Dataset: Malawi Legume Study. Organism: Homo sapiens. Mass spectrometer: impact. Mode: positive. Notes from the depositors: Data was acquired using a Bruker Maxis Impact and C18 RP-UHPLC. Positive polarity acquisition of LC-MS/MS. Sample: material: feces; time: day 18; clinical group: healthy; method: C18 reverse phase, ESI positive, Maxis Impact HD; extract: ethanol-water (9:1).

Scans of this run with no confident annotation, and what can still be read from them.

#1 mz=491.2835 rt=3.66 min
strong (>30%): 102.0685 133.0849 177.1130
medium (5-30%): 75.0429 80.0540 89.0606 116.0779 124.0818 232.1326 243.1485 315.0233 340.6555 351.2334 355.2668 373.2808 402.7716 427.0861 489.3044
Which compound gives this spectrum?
Fragments with one fitting formula: 89.0606 C4H9O2+, 75.0429 C3H7O2+. Possible markers: 89.0606 (polyethylene glycol unit). No formula scored well. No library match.

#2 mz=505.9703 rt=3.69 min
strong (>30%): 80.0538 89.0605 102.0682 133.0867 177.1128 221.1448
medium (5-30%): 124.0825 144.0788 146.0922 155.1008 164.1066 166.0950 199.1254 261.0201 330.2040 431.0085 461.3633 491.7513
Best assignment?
Fragments with one fitting formula: 133.0867 C6H13O3+, 89.0605 C4H9O2+. Possible markers: 133.0867 (polyethylene glycol unit), 89.0605 (polyethylene glycol unit). No formula scored well. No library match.

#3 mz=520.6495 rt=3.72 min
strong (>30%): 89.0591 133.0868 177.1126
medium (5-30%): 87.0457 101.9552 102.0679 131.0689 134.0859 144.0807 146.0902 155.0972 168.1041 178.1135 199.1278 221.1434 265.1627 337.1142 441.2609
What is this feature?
Fragments with one fitting formula: 144.0807 C10H10N+, 89.0591 C4H9O2+. Possible markers: 89.0591 (polyethylene glycol unit). No formula scored well. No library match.

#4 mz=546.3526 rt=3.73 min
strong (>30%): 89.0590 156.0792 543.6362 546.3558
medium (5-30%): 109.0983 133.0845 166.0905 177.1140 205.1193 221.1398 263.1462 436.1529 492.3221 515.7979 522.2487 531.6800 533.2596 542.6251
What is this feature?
Ion formula C30H48N3O6+; adduct and structure open. This scan alone may not settle the call.

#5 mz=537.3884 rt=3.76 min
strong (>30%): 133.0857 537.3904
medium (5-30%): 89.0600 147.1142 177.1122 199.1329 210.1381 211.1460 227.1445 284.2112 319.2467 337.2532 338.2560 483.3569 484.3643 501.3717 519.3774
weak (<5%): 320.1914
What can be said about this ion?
[M+H]+ of C30H52N2O6; probably Lys-CA, CC(CCC(=O)NC(CCCCN)C(=O)O)C1CCC2C3C(O)CC4CC(O)CCC4(C)C3CC(O)C12C or a near isomer. Likely class: Steroids and steroid derivatives.
Peak formulas, by exact mass: 537.3904 C30H53N2O6+ (precursor); 519.3774 C30H51N2O5+ loss of H2O; 501.3717 C30H49N2O4+ loss of 2 H2O; 484.3643 C27H50NO6+ loss of C3H3N; 483.3569 C30H47N2O3+ loss of 3 H2O; 319.2467 C17H35O5+; 227.1445 C16H19O+; 199.1329 C11H19O3+
Candidates for C30H52N2O6 [M+H]+, with the chance of each: Lys-CA, CC(CCC(=O)NC(CCCCN)C(=O)O)C1CCC2C3C(O)CC4CC(O)CCC4(C)C3CC(O)C12C (32%); CC(CCC(=O)NC(CCCCN)C(=O)O)C1C(O)CC2C3C(O)CC4CC(O)CCC4(C)C3CCC21C (in silico) (3%); other (65%)

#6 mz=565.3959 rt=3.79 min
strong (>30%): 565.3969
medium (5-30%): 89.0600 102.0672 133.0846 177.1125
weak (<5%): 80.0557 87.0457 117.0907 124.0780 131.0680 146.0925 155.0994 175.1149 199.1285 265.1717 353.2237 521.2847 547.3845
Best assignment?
Mass differences fit H2O to 547.3845. Fragments with one fitting formula: 89.0600 C4H9O2+. Possible markers: 89.0600 (polyethylene glycol unit). No formula scored well. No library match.

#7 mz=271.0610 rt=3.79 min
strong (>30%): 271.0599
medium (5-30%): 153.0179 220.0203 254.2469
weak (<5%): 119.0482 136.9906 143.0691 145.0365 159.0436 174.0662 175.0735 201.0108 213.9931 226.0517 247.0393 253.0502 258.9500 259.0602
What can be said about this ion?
Tentative composition C15H11O5+.

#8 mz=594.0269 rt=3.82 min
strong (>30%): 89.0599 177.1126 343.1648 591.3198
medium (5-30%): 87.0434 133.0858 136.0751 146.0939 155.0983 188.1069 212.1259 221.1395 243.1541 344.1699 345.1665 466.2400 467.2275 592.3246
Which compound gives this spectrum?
Fragments with one fitting formula: 89.0599 C4H9O2+, 87.0434 C4H7O2+. Possible markers: 89.0599 (polyethylene glycol unit). No formula scored well. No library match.

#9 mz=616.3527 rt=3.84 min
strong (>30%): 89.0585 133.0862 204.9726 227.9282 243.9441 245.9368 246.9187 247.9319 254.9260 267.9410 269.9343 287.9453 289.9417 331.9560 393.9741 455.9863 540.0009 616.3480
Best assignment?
Tentative composition C35H46N5O5+. This scan alone may not settle the call. Some main peaks are unassigned, so the spectrum may be mixed.

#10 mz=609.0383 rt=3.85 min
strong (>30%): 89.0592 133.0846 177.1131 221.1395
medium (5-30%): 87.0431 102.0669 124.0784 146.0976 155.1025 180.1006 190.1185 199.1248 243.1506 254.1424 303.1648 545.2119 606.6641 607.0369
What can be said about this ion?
Fragments with one fitting formula: 146.0976 C10H12N+, 89.0592 C4H9O2+, 87.0431 C4H7O2+. Possible markers: 89.0592 (polyethylene glycol unit). No formula scored well. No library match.

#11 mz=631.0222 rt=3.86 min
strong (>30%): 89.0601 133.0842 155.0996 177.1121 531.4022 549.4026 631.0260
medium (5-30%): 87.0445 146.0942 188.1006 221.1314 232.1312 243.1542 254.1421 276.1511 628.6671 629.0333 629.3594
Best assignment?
Fragments with one fitting formula: 89.0601 C4H9O2+, 87.0445 C4H7O2+. Possible markers: 89.0601 (polyethylene glycol unit). No formula scored well. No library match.

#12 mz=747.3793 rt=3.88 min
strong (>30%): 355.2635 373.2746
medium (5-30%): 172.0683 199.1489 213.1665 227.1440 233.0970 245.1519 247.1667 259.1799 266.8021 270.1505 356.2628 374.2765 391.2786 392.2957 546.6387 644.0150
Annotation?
Likely formula C36H58O16 ([M+H]+, ion C36H59O16+). Likely class: Steroids and steroid derivatives.
Peak formulas, by exact mass: 373.2746 C24H37O3+; 355.2635 C24H35O2+; 245.1519 C16H21O2+; 233.0970 C17H13O+; 227.1440 C16H19O+; 199.1489 C15H19+

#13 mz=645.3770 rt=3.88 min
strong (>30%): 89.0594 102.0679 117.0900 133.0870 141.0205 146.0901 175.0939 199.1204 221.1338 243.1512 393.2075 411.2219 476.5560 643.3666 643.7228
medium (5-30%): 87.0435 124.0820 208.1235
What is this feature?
Fragments with one fitting formula: 89.0594 C4H9O2+, 87.0435 C4H7O2+. Possible markers: 89.0594 (polyethylene glycol unit). No formula scored well. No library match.

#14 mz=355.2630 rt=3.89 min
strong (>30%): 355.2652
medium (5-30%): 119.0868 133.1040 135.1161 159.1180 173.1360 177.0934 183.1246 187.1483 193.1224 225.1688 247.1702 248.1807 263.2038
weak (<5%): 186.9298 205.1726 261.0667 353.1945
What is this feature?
Tentative composition C24H35O2+. Possibly formed in the source.

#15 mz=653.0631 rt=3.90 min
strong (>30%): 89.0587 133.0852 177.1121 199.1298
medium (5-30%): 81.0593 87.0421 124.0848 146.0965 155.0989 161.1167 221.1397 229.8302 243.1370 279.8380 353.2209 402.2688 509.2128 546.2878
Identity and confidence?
Fragments with one fitting formula: 146.0965 C10H12N+, 89.0587 C4H9O2+. Possible markers: 89.0587 (polyethylene glycol unit). No formula scored well. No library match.

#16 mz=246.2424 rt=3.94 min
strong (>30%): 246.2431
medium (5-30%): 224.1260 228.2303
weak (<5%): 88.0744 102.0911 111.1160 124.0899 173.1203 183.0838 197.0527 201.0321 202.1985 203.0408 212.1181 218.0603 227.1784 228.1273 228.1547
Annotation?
Tentative composition C14H32NO2+.

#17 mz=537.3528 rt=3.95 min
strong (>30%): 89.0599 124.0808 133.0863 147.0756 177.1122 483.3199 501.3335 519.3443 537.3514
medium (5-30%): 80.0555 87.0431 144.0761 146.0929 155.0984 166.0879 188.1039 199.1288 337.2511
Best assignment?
[M+H]+ of C29H48N2O7; probably Gln-CA, CC(CCC(=O)NC(CCC(N)=O)C(=O)O)C1CCC2C3C(O)CC4CC(O)CCC4(C)C3CC(O)C12C or a near isomer.
Peak formulas, by exact mass: 537.3514 C29H49N2O7+ (precursor); 519.3443 C29H47N2O6+ loss of H2O; 501.3335 C29H45N2O5+ loss of 2 H2O; 483.3199 C29H43N2O4+ loss of 3 H2O; 337.2511 C19H33N2O3+; 147.0756 C5H11N2O3+; 87.0431 C4H7O2+

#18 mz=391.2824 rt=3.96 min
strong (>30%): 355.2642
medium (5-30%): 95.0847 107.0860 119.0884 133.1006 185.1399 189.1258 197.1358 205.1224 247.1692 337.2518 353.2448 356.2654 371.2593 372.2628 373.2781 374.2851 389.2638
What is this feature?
Tentative composition C24H39O4+. Likely class: Steroids and steroid derivatives.
Peak formulas, by exact mass: 355.2642 C24H35O2+ loss of 2 H2O; 337.2518 C24H33O+ loss of 3 H2O; 247.1692 C16H23O2+; 205.1224 C13H17O2+; 133.1006 C10H13+; 107.0860 C8H11+; 95.0847 C7H11+

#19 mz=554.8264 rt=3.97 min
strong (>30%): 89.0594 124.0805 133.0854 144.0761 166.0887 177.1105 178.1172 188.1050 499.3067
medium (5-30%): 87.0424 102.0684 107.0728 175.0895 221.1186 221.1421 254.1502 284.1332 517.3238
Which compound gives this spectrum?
Fragments with one fitting formula: 144.0761 C5H10N3O2+, 89.0594 C4H9O2+. Possible markers: 89.0594 (polyethylene glycol unit). No formula scored well. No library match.

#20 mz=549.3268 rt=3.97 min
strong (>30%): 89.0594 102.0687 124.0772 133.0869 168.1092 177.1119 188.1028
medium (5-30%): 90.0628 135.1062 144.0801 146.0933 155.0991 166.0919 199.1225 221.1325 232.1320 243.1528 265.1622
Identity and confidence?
Fragments with one fitting formula: 89.0594 C4H9O2+. Possible markers: 89.0594 (polyethylene glycol unit). No formula scored well. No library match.

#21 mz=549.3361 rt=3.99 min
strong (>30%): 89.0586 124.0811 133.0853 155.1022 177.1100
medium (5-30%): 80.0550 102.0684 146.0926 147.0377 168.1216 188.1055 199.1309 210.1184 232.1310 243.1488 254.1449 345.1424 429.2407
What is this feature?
Fragments with one fitting formula: 89.0586 C4H9O2+. Possible markers: 89.0586 (polyethylene glycol unit). No formula scored well. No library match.

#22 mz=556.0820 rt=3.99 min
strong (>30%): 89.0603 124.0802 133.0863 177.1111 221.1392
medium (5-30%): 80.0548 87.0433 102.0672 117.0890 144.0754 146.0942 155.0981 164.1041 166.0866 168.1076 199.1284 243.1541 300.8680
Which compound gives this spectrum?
Fragments with one fitting formula: 89.0603 C4H9O2+, 87.0433 C4H7O2+. Possible markers: 89.0603 (polyethylene glycol unit). No formula scored well. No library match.

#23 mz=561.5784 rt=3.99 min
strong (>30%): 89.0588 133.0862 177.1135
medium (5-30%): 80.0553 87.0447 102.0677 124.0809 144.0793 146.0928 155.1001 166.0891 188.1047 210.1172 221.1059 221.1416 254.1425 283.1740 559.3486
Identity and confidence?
Fragments with one fitting formula: 89.0588 C4H9O2+, 87.0447 C4H7O2+. Possible markers: 89.0588 (polyethylene glycol unit). No formula scored well. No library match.

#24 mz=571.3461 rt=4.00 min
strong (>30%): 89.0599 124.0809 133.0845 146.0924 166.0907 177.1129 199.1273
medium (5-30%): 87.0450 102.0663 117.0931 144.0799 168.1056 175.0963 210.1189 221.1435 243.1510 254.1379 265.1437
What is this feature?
Tentative composition C30H51O10+. This scan alone may not settle the call.

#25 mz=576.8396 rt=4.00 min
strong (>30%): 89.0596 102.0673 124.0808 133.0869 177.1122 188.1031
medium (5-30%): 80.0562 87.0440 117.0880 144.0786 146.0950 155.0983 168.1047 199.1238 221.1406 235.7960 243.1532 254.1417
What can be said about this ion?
Fragments with one fitting formula: 89.0596 C4H9O2+, 87.0440 C4H7O2+. Possible markers: 89.0596 (polyethylene glycol unit). No formula scored well. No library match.
